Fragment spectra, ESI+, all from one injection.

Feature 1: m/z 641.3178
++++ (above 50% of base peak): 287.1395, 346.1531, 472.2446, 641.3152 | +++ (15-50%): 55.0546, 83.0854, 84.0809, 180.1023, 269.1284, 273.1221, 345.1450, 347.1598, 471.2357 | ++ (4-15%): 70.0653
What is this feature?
By mass alone: 84.0809 C5H10N+, 83.0854 C6H11+, 70.0653 C4H8N+, 55.0546 C4H7+. No formula scored well. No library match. It comes off at 282 s.

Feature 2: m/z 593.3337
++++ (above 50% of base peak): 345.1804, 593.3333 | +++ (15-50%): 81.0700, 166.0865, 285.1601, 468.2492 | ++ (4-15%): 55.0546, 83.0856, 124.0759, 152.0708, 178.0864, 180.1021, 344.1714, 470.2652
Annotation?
[M+H]+ of C33H44N4O6; best candidate, uncertain: Urobilinogen, CCC1=C(C)C(Cc2[nH]c(Cc3[nH]c(CC4NC(=O)C(C)=C4CC)c(C)c3CCC(=O)O)c(CCC(=O)O)c2C)NC1=O. Class: Tetrapyrroles and derivatives. Confidence 0.52. It comes off at 282 s.
Peaks:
  55.0546 C4H7+
  81.0700 C6H9+
  83.0856 C6H11+
  124.0759 C7H10NO+
  152.0708 C8H10NO2+
  166.0865 C9H12NO2+
  178.0864 C10H12NO2+
  180.1021 C10H14NO2+
  285.1601 C17H21N2O2+
  345.1804 C19H25N2O4+
  468.2492 C26H34N3O5+
  470.2652 C26H36N3O5+
  593.3333 C33H45N4O6+ (precursor)
Possible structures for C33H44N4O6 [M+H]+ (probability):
  Urobilinogen, CCC1=C(C)C(Cc2[nH]c(Cc3[nH]c(CC4NC(=O)C(C)=C4CC)c(C)c3CCC(=O)O)c(CCC(=O)O)c2C)NC1=O, p=0.52
  CCC1=C(C)C(Cc2[nH]c(Cc3[nH]c(CC4NC(=O)C(CC)=C4C)c(C)c3CCC(=O)O)c(CCC(=O)O)c2C)NC1=O, p=0.04
  not listed, p=0.44

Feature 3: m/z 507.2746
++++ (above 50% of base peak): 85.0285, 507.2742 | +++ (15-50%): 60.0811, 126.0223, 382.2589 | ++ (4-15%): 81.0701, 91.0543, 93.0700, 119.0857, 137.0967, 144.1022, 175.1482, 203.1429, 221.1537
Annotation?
Ion C23H43N2O8S+, likely [M+H]+ of C23H42N2O8S; structure open. Confidence 0.76. It comes off at 283 s.
Peaks:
  60.0811 C3H10N+
  81.0701 C6H9+
  85.0285 C4H5O2+
  91.0543 C7H7+
  93.0700 C7H9+
  119.0857 C9H11+
  126.0223 C2H8NO3S+
  137.0967 C9H13O+
  144.1022 C7H14NO2+
  175.1482 C13H19+
  203.1429 C14H19O+
  221.1537 C14H21O2+
  382.2589 C21H36NO5+
  507.2742 C23H43N2O8S+ (precursor)
Possible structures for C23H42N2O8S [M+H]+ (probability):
  C[N+](C)(C)CC(CC(=O)[O-])OC(=O)CCCCCCCC=CCCCC(=O)NCCS(=O)(=O)O (in silico), p=0.11
  not listed, p=0.89

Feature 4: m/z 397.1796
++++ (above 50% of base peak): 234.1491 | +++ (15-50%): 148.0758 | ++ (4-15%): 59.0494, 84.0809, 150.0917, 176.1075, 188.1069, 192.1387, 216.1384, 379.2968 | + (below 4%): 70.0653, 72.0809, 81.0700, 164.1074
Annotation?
Tentative composition C19H29N2O5S+. Confidence 0.56. It comes off at 283 s.
Peaks:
  59.0494 C3H7O+
  84.0809 C5H10N+
  148.0758 C9H10NO+
  150.0917 C9H12NO+
  176.1075 C11H14NO+
  188.1069 C12H14NO+
  192.1387 C12H18NO+
  216.1384 C14H18NO+
  234.1491 C14H20NO2+

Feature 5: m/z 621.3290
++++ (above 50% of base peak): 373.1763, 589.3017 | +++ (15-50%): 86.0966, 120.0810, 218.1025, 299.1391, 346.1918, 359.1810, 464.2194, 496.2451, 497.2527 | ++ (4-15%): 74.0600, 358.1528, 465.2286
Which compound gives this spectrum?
Ion C34H45N4O7+, likely [M+H]+ of C34H44N4O7; structure open. Class: Tetrapyrroles and derivatives. Confidence 0.80. It comes off at 284 s.
Peaks:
  74.0600 C3H8NO+
  86.0966 C5H12N+
  120.0810 C8H10N+
  218.1025 C9H16NO5+
  299.1391 C17H19N2O3+
  346.1918 C22H24N3O+
  358.1528 C19H22N2O5+•
  359.1810 C16H27N2O7+
  373.1763 C20H25N2O5+
  464.2194 C26H30N3O5+
  465.2286 C28H33O6+
  496.2451 C27H34N3O6+
  589.3017 C33H41N4O6+ (loss of CH4O)
Possible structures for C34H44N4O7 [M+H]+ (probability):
  CCC1=C(C)C(Cc2[nH]c(C=C3N=C(C=C4NC(=O)C(C)C4C(C)OC)C(C)=C3CCC(=O)O)c(CCC(=O)O)c2C)NC1=O (in silico), p=0.08
  CCC1=C(C)C(=O)NC1Cc1[nH]c(C=C2N=C(C=C3NC(=O)C(C)C3C(C)OC)C(C)=C2CCC(=O)O)c(CCC(=O)O)c1C (in silico), p=0.05
  not listed, p=0.87

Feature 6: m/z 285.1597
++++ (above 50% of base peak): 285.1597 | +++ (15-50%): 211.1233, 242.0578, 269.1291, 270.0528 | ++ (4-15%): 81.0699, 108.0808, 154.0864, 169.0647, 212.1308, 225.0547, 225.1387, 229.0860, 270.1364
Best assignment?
Reads as calcium adduct ion (CaC11H28NO3Na+). Confidence 0.57. It comes off at 285 s.

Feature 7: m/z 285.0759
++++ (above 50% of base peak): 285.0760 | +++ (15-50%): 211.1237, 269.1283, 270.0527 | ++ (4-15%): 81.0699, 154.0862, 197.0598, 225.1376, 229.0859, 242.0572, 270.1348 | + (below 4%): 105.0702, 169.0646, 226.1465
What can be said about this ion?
Ion formula C16H13O5+; adduct and structure open. It comes off at 285 s.

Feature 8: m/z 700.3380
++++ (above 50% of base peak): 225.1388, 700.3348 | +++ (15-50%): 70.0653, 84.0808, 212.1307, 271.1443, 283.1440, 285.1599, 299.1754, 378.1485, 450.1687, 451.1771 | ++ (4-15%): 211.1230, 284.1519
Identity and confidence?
By mass alone: 84.0808 C5H10N+, 70.0653 C4H8N+. No formula scored well. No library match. It comes off at 287 s.

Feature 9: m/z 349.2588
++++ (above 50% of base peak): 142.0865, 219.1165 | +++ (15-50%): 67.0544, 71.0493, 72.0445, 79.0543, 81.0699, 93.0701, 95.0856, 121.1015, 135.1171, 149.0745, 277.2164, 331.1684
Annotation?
Ion C18H37O6+, likely [M+H]+ of C18H36O6; structure open. Confidence 0.74. It comes off at 287 s.
Peaks:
  67.0544 C5H7+
  71.0493 C4H7O+
  79.0543 C6H7+
  81.0699 C6H9+
  93.0701 C7H9+
  95.0856 C7H11+
  121.1015 C9H13+
  135.1171 C10H15+
  277.2164 C18H29O2+ (loss of H8O4)

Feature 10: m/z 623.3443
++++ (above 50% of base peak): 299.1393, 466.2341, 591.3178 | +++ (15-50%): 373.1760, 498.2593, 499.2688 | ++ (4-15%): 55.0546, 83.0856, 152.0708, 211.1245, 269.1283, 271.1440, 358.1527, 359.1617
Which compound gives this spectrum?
Ion C34H47N4O7+, likely [M+H]+ of C34H46N4O7; structure open. Class: Tetrapyrroles and derivatives. Confidence 0.75. It comes off at 288 s.
Peaks:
  55.0546 C4H7+
  83.0856 C6H11+
  152.0708 C8H10NO2+
  269.1283 C16H17N2O2+
  271.1440 C16H19N2O2+
  299.1393 C17H19N2O3+
  358.1527 C19H22N2O5+•
  359.1617 C19H23N2O5+
  373.1760 C20H25N2O5+
  466.2341 C26H32N3O5+
  498.2593 C27H36N3O6+
  499.2688 C29H39O7+
  591.3178 C33H43N4O6+ (loss of CH4O)

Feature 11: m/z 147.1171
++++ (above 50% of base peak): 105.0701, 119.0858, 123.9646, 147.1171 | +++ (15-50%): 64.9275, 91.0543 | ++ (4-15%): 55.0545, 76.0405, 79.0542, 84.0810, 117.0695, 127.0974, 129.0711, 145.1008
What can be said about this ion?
Losses from the precursor: C2H4 to 119.0858, C3H6 to 105.0701, C4H8 to 91.0543. By mass alone: 119.0858 C9H11+, 117.0695 C9H9+, 105.0701 C8H9+, 91.0543 C7H7+, 79.0542 C6H7+, 55.0545 C4H7+. No formula scored well. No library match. It comes off at 289 s.

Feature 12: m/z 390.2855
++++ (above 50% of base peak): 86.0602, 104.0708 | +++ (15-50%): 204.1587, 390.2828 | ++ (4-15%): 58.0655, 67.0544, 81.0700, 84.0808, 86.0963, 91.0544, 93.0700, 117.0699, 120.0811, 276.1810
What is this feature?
Tentative composition C20H40NO6+. Another ion of the same compound would help confirm this. Confidence 0.66. It comes off at 290 s.
Peaks:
  58.0655 C3H8N+
  67.0544 C5H7+
  81.0700 C6H9+
  84.0808 C5H10N+
  86.0602 C4H8NO+
  86.0963 C5H12N+
  91.0544 C7H7+
  93.0700 C7H9+
  104.0708 C4H10NO2+
  117.0699 C9H9+
  120.0811 C8H10N+
  276.1810 C13H26NO5+
  390.2828 C20H40NO6+ (precursor)

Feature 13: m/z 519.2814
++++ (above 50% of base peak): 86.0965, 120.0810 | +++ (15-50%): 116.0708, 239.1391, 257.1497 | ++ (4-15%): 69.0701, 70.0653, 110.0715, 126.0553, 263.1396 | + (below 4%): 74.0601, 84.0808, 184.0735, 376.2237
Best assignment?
Ion C26H39N4O7+, likely [M+H]+ of C26H38N4O7; structure open. Class: Carboxylic acids and derivatives. Confidence 0.79. It comes off at 291 s.
Peaks:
  69.0701 C5H9+
  70.0653 C4H8N+
  86.0965 C5H12N+
  110.0715 C5H8N3+
  116.0708 C5H10NO2+
  120.0810 C8H10N+
  126.0553 C6H8NO2+
  239.1391 C12H19N2O3+
  257.1497 C12H21N2O4+
  263.1396 C14H19N2O3+
Possible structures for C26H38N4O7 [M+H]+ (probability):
  CCC(C)C(NC(=O)C(NC(C)=O)C(C)O)C(=O)NC(Cc1ccccc1)C(=O)N1CCCC1C(=O)O (in silico), p=0.12
  not listed, p=0.88

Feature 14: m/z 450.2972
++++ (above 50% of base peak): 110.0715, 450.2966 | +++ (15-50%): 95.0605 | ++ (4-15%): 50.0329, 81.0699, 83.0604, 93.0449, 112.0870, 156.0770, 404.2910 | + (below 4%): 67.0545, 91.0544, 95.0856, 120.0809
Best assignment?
Ion C24H40N3O5+, likely [M+H]+ of C24H39N3O5; structure open. Class: Carboxylic acids and derivatives. Confidence 0.78. It comes off at 293 s.
Peaks:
  81.0699 C6H9+
  83.0604 C4H7N2+
  93.0449 C5H5N2+
  95.0605 C5H7N2+
  110.0715 C5H8N3+
  112.0870 C5H10N3+
  156.0770 C6H10N3O2+
  404.2910 C23H38N3O3+ (loss of CH2O2)
  450.2966 C24H40N3O5+ (precursor)

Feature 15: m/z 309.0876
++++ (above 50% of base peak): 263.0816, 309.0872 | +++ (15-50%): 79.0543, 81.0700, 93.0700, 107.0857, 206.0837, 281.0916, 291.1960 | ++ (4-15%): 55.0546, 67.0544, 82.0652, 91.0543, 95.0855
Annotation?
[M+H]+ of C17H12N2O4; best candidate, uncertain: Flazin, O=C(O)c1cc2c([nH]c3ccccc32)c(-c2ccc(CO)o2)n1. Class: Harmala alkaloids. Confidence 0.70. It comes off at 296 s.
Peaks:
  67.0544 C5H7+
  79.0543 C6H7+
  91.0543 C7H7+
  206.0837 C14H10N2+•
  263.0816 C16H11N2O2+ (loss of CH2O2)
  281.0916 C16H13N2O3+ (loss of CO)
  309.0872 C17H13N2O4+ (precursor)
Possible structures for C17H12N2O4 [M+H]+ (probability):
  Flazin, O=C(O)c1cc2c([nH]c3ccccc32)c(-c2ccc(CO)o2)n1, p=0.70
  not listed, p=0.30

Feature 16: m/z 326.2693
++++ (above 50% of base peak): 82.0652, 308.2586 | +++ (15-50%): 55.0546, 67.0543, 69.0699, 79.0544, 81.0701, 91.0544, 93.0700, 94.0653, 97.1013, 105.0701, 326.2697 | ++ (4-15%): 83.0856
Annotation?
A weak lead: SPB 19:3;O3, C19H35NO3, [M+H]+. Confidence 0.75. It comes off at 299 s.
Peaks:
  55.0546 C4H7+
  67.0543 C5H7+
  69.0699 C5H9+
  79.0544 C6H7+
  81.0701 C6H9+
  82.0652 C5H8N+
  83.0856 C6H11+
  91.0544 C7H7+
  93.0700 C7H9+
  94.0653 C6H8N+
  97.1013 C7H13+
  105.0701 C8H9+
  308.2586 C19H34NO2+ (loss of H2O)
  326.2697 C19H36NO3+ (precursor)

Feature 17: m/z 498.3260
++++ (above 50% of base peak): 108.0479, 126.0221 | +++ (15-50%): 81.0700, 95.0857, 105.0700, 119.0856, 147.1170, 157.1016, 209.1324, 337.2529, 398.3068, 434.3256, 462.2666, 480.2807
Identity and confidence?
[M+H]+ of C27H47NO5S; best candidate, uncertain: CC(CCC(=O)NCCS(C)=O)C1CCC2C3C(O)CC4CC(O)CCC4(C)C3CC(O)C12C. Class: Steroids and steroid derivatives. Confidence 0.68. It comes off at 300 s.
Peaks:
  81.0700 C6H9+
  95.0857 C7H11+
  105.0700 C8H9+
  108.0479 C3H10NOS+
  119.0856 C9H11+
  126.0221 C2H8NO3S+
  147.1170 C11H15+
  157.1016 C12H13+
  209.1324 C16H17+
  337.2529 C24H33O+
  398.3068 C26H40NO2+
  434.3256 C26H44NO4+ (loss of CH4OS)
Possible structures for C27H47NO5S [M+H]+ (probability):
  CC(CCC(=O)NCCS(C)=O)C1CCC2C3C(O)CC4CC(O)CCC4(C)C3CC(O)C12C, p=0.68
  not listed, p=0.32

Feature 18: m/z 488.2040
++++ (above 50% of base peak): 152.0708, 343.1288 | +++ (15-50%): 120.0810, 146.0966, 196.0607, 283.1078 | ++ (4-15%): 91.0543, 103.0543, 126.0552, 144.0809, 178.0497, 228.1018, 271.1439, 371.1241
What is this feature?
Ion C24H30N3O8+, likely [M+H]+ of C24H29N3O8; structure open. Class: Carboxylic acids and derivatives. Confidence 0.89. It comes off at 303 s.
Peaks:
  91.0543 C7H7+
  103.0543 C8H7+
  120.0810 C8H10N+
  126.0552 C6H8NO2+
  144.0809 C10H10N+
  146.0966 C10H12N+
  152.0708 C8H10NO2+
  178.0497 C9H8NO3+
  196.0607 C9H10NO4+
  228.1018 C14H14NO2+
  271.1439 C16H19N2O2+
  283.1078 C16H15N2O3+
  343.1288 C18H19N2O5+
  371.1241 C19H19N2O6+

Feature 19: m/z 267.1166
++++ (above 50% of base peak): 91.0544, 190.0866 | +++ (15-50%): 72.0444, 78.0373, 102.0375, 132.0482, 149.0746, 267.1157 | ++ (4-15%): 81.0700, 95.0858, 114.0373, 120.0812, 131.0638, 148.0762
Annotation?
[M+H]+ of C13H18N2O2S; best candidate, uncertain: 3-[(2-phenylacetyl)amino]-N-(2-sulfanylethyl)propanamide, O=C(CCNC(=O)Cc1ccccc1)NCCS. Confidence 0.62. It comes off at 303 s.
Peaks:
  72.0444 C3H6NO+
  78.0373 C2H8NS+
  81.0700 C6H9+
  91.0544 C7H7+
  95.0858 C7H11+
  102.0375 C4H8NS+
  114.0373 C5H8NS+
  120.0812 C8H10N+
  131.0638 C5H11N2S+
  132.0482 C5H10NOS+
  148.0762 C9H10NO+
  149.0746 C5H13N2OS+
  190.0866 C11H12NO2+ (loss of C2H7NS)
  267.1157 C13H19N2O2S+ (precursor)
Possible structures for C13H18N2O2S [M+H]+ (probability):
  3-[(2-phenylacetyl)amino]-N-(2-sulfanylethyl)propanamide, O=C(CCNC(=O)Cc1ccccc1)NCCS, p=0.62
  not listed, p=0.38

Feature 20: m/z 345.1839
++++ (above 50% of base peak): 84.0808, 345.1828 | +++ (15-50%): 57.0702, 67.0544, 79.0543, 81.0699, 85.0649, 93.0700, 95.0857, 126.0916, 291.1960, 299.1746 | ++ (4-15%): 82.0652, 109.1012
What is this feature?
By mass alone: 126.0916 C7H12NO+, 109.1012 C8H13+, 95.0857 C7H11+, 93.0700 C7H9+, 85.0649 C5H9O+, 84.0808 C5H10N+, 82.0652 C5H8N+, 81.0699 C6H9+, 79.0543 C6H7+, 67.0544 C5H7+, 57.0702 C4H9+. Candidate ion formulas, none certain: C16H29N2O4S+ (score 0.11, explains 89%). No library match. It comes off at 304 s.

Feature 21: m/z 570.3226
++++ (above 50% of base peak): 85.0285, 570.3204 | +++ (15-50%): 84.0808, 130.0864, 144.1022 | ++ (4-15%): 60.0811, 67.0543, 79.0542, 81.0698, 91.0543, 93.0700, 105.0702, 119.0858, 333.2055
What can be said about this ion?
Candidate ion formulas, none certain: C36H44NO5+ (score 0.58, explains 97%). Under C36H44NO5+: main product ions: 333.2055 C20H29O4+, 144.1022 C7H14NO2+, 130.0864 C6H12NO2+, 119.0858 C9H11+, 105.0702 C8H9+, 93.0700 C7H9+, 91.0543 C7H7+, 85.0285 C4H5O2+, 84.0808 C5H10N+, 81.0698 C6H9+, 79.0542 C6H7+, 67.0543 C5H7+, 60.0811 C3H10N+. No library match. It comes off at 305 s.

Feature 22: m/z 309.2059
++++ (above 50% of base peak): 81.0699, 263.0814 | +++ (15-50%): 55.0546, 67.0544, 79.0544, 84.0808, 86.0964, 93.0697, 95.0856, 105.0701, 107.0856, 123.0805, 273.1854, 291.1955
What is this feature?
Losses from the precursor: H2O to 291.1955, 2 H2O to 273.1854. By mass alone: 123.0805 C8H11O+, 107.0856 C8H11+, 105.0701 C8H9+, 95.0856 C7H11+, 93.0697 C7H9+, 86.0964 C5H12N+, 84.0808 C5H10N+, 81.0699 C6H9+, 79.0544 C6H7+, 67.0544 C5H7+, 55.0546 C4H7+. No formula scored well. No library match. It comes off at 306 s.

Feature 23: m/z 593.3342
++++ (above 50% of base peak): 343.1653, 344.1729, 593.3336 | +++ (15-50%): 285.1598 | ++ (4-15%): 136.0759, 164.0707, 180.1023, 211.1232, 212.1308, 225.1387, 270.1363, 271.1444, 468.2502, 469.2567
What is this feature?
Ion C33H45N4O6+, likely [M+H]+ of C33H44N4O6; structure open. Class: Tetrapyrroles and derivatives. Confidence 0.74. It comes off at 307 s.
Peaks:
  136.0759 C8H10NO+
  164.0707 C9H10NO2+
  180.1023 C10H14NO2+
  211.1232 C14H15N2+
  225.1387 C15H17N2+
  271.1444 C16H19N2O2+
  285.1598 C17H21N2O2+
  343.1653 C19H23N2O4+
  344.1729 C19H24N2O4+•
  468.2502 C26H34N3O5+
  593.3336 C33H45N4O6+ (precursor)
Possible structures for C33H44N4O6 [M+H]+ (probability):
  CCC1=C(C)C(CC2=NC(=Cc3[nH]c(CC4NC(=O)C(C)C4CC)c(C)c3CCC(=O)O)C(CCC(=O)O)=C2C)NC1=O (in silico), p=0.17
  not listed, p=0.83

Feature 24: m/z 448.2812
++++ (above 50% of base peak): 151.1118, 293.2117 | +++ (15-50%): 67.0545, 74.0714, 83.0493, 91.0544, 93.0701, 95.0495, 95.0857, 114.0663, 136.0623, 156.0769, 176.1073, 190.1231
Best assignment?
Candidate ion formulas, none certain: C24H38N3O5+ (score 0.83, explains 96%). If right, neutral C24H37N3O5, [M+H]+. Under C24H38N3O5+: assigned ions: 293.2117 C18H29O3+, 190.1231 C12H16NO+, 176.1073 C11H14NO+, 156.0769 C6H10N3O2+, 151.1118 C10H15O+, 114.0663 C4H8N3O+, 95.0857 C7H11+, 95.0495 C6H7O+, 93.0701 C7H9+, 91.0544 C7H7+, 83.0493 C5H7O+, 67.0545 C5H7+. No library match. It comes off at 309 s.

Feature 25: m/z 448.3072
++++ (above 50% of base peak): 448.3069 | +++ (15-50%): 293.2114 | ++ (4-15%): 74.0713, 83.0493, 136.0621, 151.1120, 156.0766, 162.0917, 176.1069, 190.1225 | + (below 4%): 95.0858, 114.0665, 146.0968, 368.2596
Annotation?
By mass alone: 156.0766 C6H10N3O2+, 151.1120 C10H15O+, 146.0968 C10H12N+, 136.0621 C5H6N5+, 114.0665 C4H8N3O+, 95.0858 C7H11+, 83.0493 C5H7O+, 74.0713 C2H8N3+. No formula scored well. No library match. It comes off at 310 s.

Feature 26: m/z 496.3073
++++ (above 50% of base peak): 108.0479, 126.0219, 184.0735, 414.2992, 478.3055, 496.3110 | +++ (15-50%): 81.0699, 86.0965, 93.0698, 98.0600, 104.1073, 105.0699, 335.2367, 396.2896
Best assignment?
By mass alone: 105.0699 C8H9+, 104.1073 C5H14NO+, 98.0600 C5H8NO+, 93.0698 C7H9+, 86.0965 C5H12N+, 81.0699 C6H9+. No formula scored well. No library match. It comes off at 310 s.

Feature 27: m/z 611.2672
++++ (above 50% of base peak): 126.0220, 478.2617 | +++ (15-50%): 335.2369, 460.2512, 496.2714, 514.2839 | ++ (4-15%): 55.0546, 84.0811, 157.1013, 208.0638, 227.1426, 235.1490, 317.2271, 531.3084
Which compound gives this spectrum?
Ion C26H47N2O10S2+, likely [M+NH4]+ of C26H43NO10S2; structure open. Confidence 0.84. It comes off at 310 s.
Peaks:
  55.0546 C4H7+
  84.0811 C5H10N+
  126.0220 C2H8NO3S+
  157.1013 C12H13+
  208.0638 C7H14NO4S+
  227.1426 C16H19O+
  235.1490 C18H19+
  460.2512 C23H40O7S+•
  514.2839 C26H44NO7S+ (loss of H3NO3S)
  531.3084 C26H47N2O7S+ (loss of SO3)
Possible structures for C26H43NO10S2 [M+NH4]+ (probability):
  CC(CCC(=O)NCCS(=O)(=O)O)C1CCC2C3C(=O)CC4CC(OS(=O)(=O)O)CCC4(C)C3CC(O)C12C (in silico), p=0.06
  CC(CCC(=O)NCCS(=O)(=O)O)C1CCC2C3C(OS(=O)(=O)O)CC4CC(=O)CCC4(C)C3CC(O)C12C (in silico), p=0.04
  not listed, p=0.90

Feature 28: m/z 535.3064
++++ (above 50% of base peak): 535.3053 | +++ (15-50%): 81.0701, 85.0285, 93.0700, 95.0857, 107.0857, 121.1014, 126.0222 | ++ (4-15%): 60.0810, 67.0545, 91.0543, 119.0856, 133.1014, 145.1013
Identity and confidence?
Ion C25H47N2O8S+, likely [M+H]+ of C25H46N2O8S; structure open. A better scan would help confirm this. Confidence 0.77. It comes off at 311 s.
Peaks:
  60.0810 C3H10N+
  67.0545 C5H7+
  81.0701 C6H9+
  85.0285 C4H5O2+
  91.0543 C7H7+
  93.0700 C7H9+
  95.0857 C7H11+
  107.0857 C8H11+
  119.0856 C9H11+
  121.1014 C9H13+
  126.0222 C2H8NO3S+
  133.1014 C10H13+
  145.1013 C11H13+
  535.3053 C25H47N2O8S+ (precursor)
Possible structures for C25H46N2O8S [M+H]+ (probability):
  C[N+](C)(C)CC(CC(=O)[O-])OC(=O)CCCCCCCC=CCCCCCC(=O)NCCS(=O)(=O)O (in silico), p=0.13
  not listed, p=0.87

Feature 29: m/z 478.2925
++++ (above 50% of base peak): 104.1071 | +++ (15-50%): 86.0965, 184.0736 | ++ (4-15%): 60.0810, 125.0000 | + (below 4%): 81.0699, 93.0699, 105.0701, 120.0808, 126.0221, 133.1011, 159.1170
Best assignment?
Ion C23H45NO7P+, likely [M+H]+ of C23H44NO7P; structure open. Class: Glycerophospholipids. Confidence 0.84. It comes off at 314 s.
Peaks:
  60.0810 C3H10N+
  86.0965 C5H12N+
  104.1071 C5H14NO+
  125.0000 C2H6O4P+
  184.0736 C5H15NO4P+

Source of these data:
Organism or sample type: Mus musculus
Mass spectrometer: Q Exactive
Strain: C57BL/6J
Material: feces
Method: Q Exactive
Project: Hyperglycemic Gut Antibiotic Resilience
Keywords: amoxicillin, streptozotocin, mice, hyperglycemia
